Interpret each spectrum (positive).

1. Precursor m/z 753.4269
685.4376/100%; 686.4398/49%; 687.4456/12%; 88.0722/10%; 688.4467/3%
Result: Tentative formulas, best first: C40H67O9P2+ (81% of fragment height). tR 499 s.

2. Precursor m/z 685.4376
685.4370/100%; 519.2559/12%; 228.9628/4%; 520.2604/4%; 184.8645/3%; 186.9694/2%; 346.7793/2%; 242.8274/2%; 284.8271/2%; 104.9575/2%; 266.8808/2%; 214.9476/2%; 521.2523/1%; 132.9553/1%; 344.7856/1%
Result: Tentative composition C42H63NaO4P+. This ion alone may not settle the call. tR 393 s.

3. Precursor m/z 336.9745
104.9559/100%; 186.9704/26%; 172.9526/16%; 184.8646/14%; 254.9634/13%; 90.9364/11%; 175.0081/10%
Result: Likely inorganic or metal-containing ion. Confidence 0.80. tR 545 s.

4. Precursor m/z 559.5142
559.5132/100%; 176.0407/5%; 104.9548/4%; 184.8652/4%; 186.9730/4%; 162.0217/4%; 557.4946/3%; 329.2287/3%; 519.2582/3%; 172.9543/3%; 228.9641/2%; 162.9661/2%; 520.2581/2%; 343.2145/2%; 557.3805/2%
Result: Likely inorganic or metal-containing ion. Confidence 0.80. tR 480 s.

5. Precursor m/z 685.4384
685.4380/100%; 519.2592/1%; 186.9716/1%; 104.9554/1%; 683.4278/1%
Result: Tentative composition C42H63NaO4P+. This ion alone may not settle the call. tR 491 s.

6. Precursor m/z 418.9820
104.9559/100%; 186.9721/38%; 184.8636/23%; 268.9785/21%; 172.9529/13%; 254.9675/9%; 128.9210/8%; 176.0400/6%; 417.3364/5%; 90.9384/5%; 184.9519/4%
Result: Likely inorganic or metal-containing ion. Confidence 0.80. tR 378 s.

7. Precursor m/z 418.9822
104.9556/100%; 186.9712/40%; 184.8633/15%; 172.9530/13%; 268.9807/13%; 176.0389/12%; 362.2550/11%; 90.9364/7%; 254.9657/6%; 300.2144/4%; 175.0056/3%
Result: Likely inorganic or metal-containing ion. Confidence 0.80. tR 490 s.

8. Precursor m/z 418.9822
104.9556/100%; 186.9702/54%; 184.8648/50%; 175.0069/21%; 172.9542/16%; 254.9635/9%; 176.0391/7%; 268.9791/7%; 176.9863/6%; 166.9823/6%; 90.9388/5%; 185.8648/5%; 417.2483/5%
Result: Likely inorganic or metal-containing ion. Confidence 0.80. tR 451 s.

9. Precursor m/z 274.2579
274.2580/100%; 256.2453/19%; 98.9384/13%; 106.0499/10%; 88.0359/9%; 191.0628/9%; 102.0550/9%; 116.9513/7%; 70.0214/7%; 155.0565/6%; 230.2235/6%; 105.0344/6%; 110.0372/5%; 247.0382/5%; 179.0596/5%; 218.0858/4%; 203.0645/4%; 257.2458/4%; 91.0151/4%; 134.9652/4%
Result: Not annotated. tR 256 s.

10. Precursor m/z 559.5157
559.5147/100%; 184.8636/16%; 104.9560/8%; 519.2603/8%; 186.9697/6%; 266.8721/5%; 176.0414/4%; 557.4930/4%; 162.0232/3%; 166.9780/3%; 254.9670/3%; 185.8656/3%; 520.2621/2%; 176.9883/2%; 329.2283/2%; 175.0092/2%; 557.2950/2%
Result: Likely inorganic or metal-containing ion. Confidence 0.80. tR 457 s.

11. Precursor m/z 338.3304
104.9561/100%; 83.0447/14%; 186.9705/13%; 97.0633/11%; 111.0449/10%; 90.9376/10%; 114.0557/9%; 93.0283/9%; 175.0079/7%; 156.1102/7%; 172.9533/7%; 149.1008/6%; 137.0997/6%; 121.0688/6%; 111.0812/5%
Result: Low-mass fragments fit 114.0557 C5H8NO2+, 111.0812 C7H11O+, 111.0449 C6H7O2+. tR 405 s.

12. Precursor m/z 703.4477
495.2630/100% (C28H41NaO4P+); 551.3251/82% (C32H49NaO4P+); 607.3894/74%; 663.4562/48% (C42H64O4P+ loss of HNaO); 439.1961/13%; 619.5372/10%; 104.9596/8%; 608.3956/8%; 703.4396/7% (C42H65NaO5P+ (precursor)); 176.0385/6%; 701.4099/6%; 664.4537/6%; 552.3319/5%
Result: Tentative composition C42H65NaO5P+. Confidence 0.87. tR 507 s.

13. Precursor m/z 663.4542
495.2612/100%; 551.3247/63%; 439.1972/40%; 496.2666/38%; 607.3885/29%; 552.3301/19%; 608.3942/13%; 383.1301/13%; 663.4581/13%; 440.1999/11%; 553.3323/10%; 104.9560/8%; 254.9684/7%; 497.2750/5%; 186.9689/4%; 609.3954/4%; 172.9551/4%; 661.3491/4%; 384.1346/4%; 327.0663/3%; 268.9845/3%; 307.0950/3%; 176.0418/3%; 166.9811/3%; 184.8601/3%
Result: Tentative composition C42H64O4P+. The call may need more than this one scan. tR 508 s.

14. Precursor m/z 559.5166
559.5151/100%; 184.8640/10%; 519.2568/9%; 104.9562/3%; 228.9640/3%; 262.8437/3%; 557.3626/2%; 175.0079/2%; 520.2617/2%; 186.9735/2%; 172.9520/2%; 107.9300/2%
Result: Likely inorganic or metal-containing ion. Confidence 0.65. tR 550 s.

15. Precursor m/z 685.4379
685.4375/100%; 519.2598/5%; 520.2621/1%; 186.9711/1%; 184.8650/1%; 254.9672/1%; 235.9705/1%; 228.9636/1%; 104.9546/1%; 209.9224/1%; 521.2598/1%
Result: The ion is C42H63NaO4P+. This ion alone may not settle the call. tR 426 s.

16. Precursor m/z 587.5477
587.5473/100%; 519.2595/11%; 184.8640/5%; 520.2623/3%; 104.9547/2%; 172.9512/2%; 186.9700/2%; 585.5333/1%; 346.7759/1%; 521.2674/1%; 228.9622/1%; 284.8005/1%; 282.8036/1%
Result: Likely inorganic or metal-containing ion. A better scan would help confirm this. Confidence 0.78. tR 419 s.

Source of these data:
Organism: Paenibacillus
MS platform: impact HD
Study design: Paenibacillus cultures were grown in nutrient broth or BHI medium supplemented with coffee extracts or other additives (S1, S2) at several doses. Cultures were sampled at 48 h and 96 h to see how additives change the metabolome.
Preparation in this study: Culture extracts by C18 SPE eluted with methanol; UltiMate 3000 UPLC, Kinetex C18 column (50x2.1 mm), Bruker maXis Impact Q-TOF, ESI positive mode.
Time: 96 h
Medium: BHI
Material: bacterial culture extract
Treatment: coffee extract
Data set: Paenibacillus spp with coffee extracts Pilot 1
